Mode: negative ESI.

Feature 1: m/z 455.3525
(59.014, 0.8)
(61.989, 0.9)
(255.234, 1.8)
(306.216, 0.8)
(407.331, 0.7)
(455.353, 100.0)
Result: Ion formula probably C30H47O3-. Collision energy 27.5.
Peak assignments: m/z 59.014 C2H3O2-; m/z 255.234 C16H31O2-; m/z 455.353 C30H47O3- (precursor)

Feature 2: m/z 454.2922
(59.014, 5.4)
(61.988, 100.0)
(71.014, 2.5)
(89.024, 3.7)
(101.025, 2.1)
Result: Fragments with one fitting formula: 59.014 C2H3O2-. Candidate ion formulas, none certain: C23H40N3O6-, score 0.84. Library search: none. Collision energy 27.5.

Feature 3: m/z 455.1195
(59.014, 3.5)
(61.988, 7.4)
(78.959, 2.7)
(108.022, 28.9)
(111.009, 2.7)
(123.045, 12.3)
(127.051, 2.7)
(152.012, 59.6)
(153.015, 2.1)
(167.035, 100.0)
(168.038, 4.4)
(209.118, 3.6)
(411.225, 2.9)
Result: Likely formula C20H24O12 ([M-H]-, ion C20H23O12-). Collision energy 27.5.
Peak assignments: m/z 108.022 C6H4O2-•; m/z 123.045 C7H7O2-; m/z 152.012 C7H4O4-•; m/z 167.035 C8H7O4-

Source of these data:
Organism listed for the study: Lycium chinense
MS platform: Q Exactive
Title: Reference metabolome of Lycium chinense, several tissues, redundant spectra removed
